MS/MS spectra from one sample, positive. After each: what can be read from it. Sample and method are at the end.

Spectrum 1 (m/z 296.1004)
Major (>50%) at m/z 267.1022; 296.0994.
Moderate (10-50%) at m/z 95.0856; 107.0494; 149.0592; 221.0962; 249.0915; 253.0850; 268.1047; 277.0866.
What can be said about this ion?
Tentative composition C18H15O4+. What was isolated is the M+1 isotope of that ion. (p = 0.85). Retention time: 212 s.

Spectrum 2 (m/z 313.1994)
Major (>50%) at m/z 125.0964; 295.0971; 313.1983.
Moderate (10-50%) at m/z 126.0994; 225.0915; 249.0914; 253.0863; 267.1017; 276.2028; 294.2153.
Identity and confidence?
Small ions: 125.0964 C8H13O+. Retention time: 213 s.

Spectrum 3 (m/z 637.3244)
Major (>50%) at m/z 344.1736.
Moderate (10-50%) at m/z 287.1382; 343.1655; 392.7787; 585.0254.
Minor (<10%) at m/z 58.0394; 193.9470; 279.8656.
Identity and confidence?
Tentative composition C34H45N4O8+. Another ion of the same compound would help confirm this. (p = 0.75). Retention time: 214 s.
Peaks: m/z 343.1655 C19H23N2O4+; m/z 344.1736 C19H24N2O4+•

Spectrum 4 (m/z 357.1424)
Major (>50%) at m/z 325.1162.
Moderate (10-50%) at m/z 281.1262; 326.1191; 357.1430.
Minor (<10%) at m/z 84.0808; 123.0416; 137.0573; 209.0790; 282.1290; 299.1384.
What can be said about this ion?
Ion C17H22N2NaO5+, likely [M+Na]+ of C17H22N2O5; structure open. Likely class: Carboxylic acids and derivatives. (p = 0.80). Retention time: 215 s.
Peaks: m/z 281.1262 C15H18N2NaO2+ (loss of C2H4O3); m/z 325.1162 C16H18N2NaO4+ (loss of CH4O); m/z 357.1430 C17H22N2NaO5+ precursor

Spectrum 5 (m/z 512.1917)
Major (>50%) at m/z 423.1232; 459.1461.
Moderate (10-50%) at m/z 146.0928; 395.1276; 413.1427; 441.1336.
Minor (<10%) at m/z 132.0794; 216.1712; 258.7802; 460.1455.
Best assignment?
Small ions: 146.0928 C5H12N3O2+. Retention time: 215 s.

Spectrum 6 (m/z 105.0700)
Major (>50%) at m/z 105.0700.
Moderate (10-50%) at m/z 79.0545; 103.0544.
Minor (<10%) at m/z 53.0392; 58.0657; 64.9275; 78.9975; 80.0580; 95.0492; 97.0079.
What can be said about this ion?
Composition C8H9+; not identified further. Retention time: 216 s.

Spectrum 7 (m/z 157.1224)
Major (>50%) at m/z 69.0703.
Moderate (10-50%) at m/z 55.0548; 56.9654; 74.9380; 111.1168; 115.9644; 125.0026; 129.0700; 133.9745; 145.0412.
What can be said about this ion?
Ion C9H17O2+, likely [M+H]+ of C9H16O2; structure open. Retention time: 216 s.

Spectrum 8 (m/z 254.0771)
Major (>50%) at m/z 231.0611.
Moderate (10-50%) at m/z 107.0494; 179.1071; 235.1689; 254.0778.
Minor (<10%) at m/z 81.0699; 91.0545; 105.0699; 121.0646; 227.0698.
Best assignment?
Small ions: 121.0646 C8H9O+, 107.0494 C7H7O+, 105.0699 C8H9+, 91.0545 C7H7+, 81.0699 C6H9+. Retention time: 217 s.

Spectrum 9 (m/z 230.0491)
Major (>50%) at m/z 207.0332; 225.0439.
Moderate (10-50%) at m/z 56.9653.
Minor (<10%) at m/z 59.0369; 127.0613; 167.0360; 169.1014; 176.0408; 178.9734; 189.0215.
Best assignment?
Reads as siloxane background ion. (p = 0.95). Retention time: 217 s.

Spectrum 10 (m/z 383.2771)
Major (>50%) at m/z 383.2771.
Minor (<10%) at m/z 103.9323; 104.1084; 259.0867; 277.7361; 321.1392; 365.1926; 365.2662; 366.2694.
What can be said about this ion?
Tentative composition C20H40NaO5+. A better scan would help confirm this. Retention time: 218 s.

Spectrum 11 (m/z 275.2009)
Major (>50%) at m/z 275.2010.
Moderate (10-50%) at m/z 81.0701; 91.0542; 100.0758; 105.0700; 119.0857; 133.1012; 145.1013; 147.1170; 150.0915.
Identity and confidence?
Composition C18H27O2+; not identified further. Likely class: Fatty Acyls. (p = 1.00). Retention time: 220 s.
Peaks: m/z 81.0701 C6H9+; m/z 91.0542 C7H7+; m/z 105.0700 C8H9+; m/z 119.0857 C9H11+; m/z 133.1012 C10H13+; m/z 145.1013 C11H13+; m/z 147.1170 C11H15+; m/z 275.2010 C18H27O2+ precursor

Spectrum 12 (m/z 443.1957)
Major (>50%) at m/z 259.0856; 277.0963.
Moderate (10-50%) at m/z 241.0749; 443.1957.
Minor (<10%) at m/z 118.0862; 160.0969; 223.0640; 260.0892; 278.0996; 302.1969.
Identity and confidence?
Small ions: 160.0969 C7H14NO3+, 118.0862 C5H12NO2+. Retention time: 221 s.

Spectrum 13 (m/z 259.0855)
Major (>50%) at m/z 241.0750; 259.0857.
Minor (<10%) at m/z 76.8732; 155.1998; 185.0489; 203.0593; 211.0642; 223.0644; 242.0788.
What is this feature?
Reads as metal adduct ion. (p = 0.90). Retention time: 221 s.

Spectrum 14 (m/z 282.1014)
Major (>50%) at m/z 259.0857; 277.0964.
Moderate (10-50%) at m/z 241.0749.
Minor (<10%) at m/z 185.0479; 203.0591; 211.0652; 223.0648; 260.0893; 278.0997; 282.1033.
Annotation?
Reads as metal adduct ion. (p = 0.75). Retention time: 221 s.

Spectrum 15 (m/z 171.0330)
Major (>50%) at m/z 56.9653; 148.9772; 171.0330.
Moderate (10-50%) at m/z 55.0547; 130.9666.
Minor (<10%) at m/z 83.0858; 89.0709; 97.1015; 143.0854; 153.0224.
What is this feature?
Losses from the precursor: H2O to 153.0224. Small ions: 55.0547 C4H7+. Retention time: 222 s.

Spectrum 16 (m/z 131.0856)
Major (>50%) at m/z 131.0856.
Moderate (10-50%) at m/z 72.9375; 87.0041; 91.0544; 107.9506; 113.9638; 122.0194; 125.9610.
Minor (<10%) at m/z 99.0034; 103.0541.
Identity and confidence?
Losses from the precursor: C2H4 to 103.0541. Small ions: 103.0541 C8H7+, 91.0544 C7H7+. Retention time: 222 s.

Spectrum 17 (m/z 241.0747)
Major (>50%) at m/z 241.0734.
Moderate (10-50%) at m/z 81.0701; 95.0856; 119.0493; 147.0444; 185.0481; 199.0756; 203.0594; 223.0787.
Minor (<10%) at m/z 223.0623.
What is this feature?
Reads as calcium adduct ion (CaC7H20NO3Cl+). (p = 0.51). Retention time: 223 s.

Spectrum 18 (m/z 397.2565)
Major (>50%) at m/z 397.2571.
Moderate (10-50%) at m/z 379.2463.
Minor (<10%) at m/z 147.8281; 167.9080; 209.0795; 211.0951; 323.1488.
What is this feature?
Tentative composition C20H38NaO6+. (p = 0.74). Retention time: 223 s.
Peaks: m/z 209.0795 C9H14NaO4+; m/z 211.0951 C9H16NaO4+; m/z 379.2463 C20H36NaO5+ (loss of H2O); m/z 397.2571 C20H38NaO6+ precursor

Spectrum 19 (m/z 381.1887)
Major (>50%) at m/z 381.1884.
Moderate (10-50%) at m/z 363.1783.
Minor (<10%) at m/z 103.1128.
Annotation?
Tentative composition C18H30NaO7+. A better scan would help confirm this. (p = 0.89). Retention time: 223 s.
Peaks: m/z 103.1128 C6H15O+; m/z 363.1783 C18H28NaO6+ (loss of H2O); m/z 381.1884 C18H30NaO7+ precursor

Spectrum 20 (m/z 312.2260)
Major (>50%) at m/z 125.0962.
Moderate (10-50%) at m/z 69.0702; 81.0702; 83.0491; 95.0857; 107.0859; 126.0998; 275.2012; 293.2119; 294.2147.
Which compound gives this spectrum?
Tentative composition C18H31O4+. What was isolated is the M+1 isotope of that ion. (p = 0.57). Retention time: 225 s.

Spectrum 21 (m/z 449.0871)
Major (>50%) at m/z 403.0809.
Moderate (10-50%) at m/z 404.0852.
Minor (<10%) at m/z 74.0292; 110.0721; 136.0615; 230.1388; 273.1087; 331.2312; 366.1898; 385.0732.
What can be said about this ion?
Tentative composition C24H17O9+. A better scan would help confirm this. (p = 0.73). Retention time: 226 s.
Peaks: m/z 403.0809 C23H15O7+ (loss of CH2O2)

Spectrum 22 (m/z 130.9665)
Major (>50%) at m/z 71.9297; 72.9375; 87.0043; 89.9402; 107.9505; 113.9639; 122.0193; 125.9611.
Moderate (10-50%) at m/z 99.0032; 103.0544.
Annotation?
Reads as iron adduct ion (FeC2H5NO2+). (p = 0.97). Retention time: 227 s.

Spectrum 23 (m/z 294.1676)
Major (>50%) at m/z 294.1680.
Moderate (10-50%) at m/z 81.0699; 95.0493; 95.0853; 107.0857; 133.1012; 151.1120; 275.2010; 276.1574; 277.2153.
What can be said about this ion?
Tentative composition C14H25NNaO4+. Another ion of the same compound would help confirm this. (p = 0.62). Retention time: 229 s.
Peaks: m/z 81.0699 C6H9+; m/z 95.0493 C6H7O+; m/z 95.0853 C7H11+; m/z 107.0857 C8H11+; m/z 133.1012 C10H13+; m/z 151.1120 C10H15O+; m/z 276.1574 C14H23NNaO3+ (loss of H2O); m/z 294.1680 C14H25NNaO4+ precursor

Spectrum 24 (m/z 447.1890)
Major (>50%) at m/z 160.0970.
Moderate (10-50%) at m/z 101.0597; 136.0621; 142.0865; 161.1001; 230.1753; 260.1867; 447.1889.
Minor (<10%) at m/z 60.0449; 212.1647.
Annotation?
Tentative composition C24H28N2NaO5+. A better scan would help confirm this. (p = 0.81). Retention time: 230 s.
Peaks: m/z 60.0449 C2H6NO+; m/z 101.0597 C5H9O2+; m/z 142.0865 C7H12NO2+; m/z 160.0970 C7H14NO3+; m/z 212.1647 C12H22NO2+; m/z 447.1889 C24H28N2NaO5+ precursor

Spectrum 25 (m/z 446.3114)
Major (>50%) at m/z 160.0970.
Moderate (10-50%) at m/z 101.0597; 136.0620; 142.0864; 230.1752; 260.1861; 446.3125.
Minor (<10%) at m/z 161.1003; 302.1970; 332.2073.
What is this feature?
Tentative composition C23H44NO7+. (p = 0.54). Retention time: 230 s.
Peaks: m/z 101.0597 C5H9O2+; m/z 142.0864 C7H12NO2+; m/z 160.0970 C7H14NO3+; m/z 230.1752 C12H24NO3+; m/z 260.1861 C13H26NO4+; m/z 302.1970 C15H28NO5+; m/z 332.2073 C16H30NO6+; m/z 446.3125 C23H44NO7+ precursor
Ranked candidates for C23H43NO7 [M+H]+: CCC1CCC(C)C(OC2C(C)CC(C)C(OC3OCC(C)(O)C(NC)C3O)C2O)O1 (33%); none of these (67%)

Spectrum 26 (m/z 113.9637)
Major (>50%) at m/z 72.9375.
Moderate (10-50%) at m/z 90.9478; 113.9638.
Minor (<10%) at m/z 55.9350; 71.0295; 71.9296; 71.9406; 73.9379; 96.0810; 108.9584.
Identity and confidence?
Reads as iron adduct ion (FeC2H4NO+). (p = 0.97). Retention time: 233 s.

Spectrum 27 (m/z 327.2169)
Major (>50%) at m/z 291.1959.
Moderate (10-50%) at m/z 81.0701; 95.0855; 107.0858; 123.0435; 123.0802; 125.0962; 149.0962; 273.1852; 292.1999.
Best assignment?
Ion C18H31O5+, likely [M+H]+ of C18H30O5; structure open. (p = 0.82). Retention time: 234 s.
Peaks: m/z 81.0701 C6H9+; m/z 95.0855 C7H11+; m/z 107.0858 C8H11+; m/z 123.0435 C7H7O2+; m/z 123.0802 C8H11O+; m/z 125.0962 C8H13O+; m/z 149.0962 C10H13O+; m/z 273.1852 C18H25O2+ (loss of 3 H2O); m/z 291.1959 C18H27O3+ (loss of 2 H2O)

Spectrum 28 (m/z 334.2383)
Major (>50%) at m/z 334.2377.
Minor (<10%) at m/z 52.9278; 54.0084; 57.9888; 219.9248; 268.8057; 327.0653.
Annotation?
Tentative composition C20H32NO3+. A better scan would help confirm this. Retention time: 234 s.

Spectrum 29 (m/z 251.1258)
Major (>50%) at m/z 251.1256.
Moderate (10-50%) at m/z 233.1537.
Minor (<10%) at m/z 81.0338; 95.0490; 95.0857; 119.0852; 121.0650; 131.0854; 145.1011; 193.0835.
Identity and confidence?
Ion C12H20NaO4+, likely [M+Na]+ of C12H20O4; structure open. (p = 0.75). Retention time: 239 s.
Peaks: m/z 81.0338 C5H5O+; m/z 95.0490 C6H7O+; m/z 95.0857 C7H11+; m/z 119.0852 C9H11+; m/z 121.0650 C8H9O+; m/z 131.0854 C10H11+; m/z 145.1011 C11H13+; m/z 193.0835 C9H14NaO3+ (loss of C3H6O); m/z 251.1256 C12H20NaO4+ precursor

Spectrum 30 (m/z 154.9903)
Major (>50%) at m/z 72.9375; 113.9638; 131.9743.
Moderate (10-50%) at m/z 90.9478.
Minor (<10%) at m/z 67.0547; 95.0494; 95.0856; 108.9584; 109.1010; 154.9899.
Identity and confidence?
Reads as inorganic or metal-containing ion. (p = 0.80). Retention time: 239 s.

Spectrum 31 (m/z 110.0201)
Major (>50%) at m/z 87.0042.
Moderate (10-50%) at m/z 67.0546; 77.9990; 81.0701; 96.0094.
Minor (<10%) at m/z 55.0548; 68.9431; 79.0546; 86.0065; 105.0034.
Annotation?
Unknown. Retention time: 240 s.

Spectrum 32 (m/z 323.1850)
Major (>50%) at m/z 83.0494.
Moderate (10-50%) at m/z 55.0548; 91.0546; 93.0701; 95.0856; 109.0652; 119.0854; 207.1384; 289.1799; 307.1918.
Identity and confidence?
Tentative composition C18H27O5+. (p = 0.57). Retention time: 242 s.
Peaks: m/z 55.0548 C4H7+; m/z 83.0494 C5H7O+; m/z 91.0546 C7H7+; m/z 93.0701 C7H9+; m/z 95.0856 C7H11+; m/z 109.0652 C7H9O+; m/z 119.0854 C9H11+; m/z 207.1384 C13H19O2+

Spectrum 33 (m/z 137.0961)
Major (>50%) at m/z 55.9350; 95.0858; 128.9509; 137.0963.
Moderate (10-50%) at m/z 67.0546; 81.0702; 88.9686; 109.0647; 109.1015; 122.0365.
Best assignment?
Composition C9H13O+; not identified further. Retention time: 243 s.

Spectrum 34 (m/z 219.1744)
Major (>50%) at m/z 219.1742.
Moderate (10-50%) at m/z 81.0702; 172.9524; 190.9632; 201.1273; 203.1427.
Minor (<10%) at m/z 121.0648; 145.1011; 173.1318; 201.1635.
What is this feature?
Composition C15H23O+; not identified further. (p = 0.98). Retention time: 244 s.
Peaks: m/z 81.0702 C6H9+; m/z 121.0648 C8H9O+ (loss of C7H14); m/z 145.1011 C11H13+ (loss of C4H10O); m/z 173.1318 C13H17+ (loss of C2H6O); m/z 201.1635 C15H21+ (loss of H2O); m/z 203.1427 C14H19O+ (loss of CH4); m/z 219.1742 C15H23O+ precursor

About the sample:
Source: Ceratotherium simum simum (southern white rhinoceros)
Instrument: Q Exactive
Material: feces
Latitude and longitude as deposited: 32.88 N, 117.23 W
Setting: zoo
Method: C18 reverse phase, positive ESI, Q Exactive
Sex: female
Health: healthy
Extract: methanol-water (1:1)
Dataset: SD Zoo - Rhino fecal samples 2019
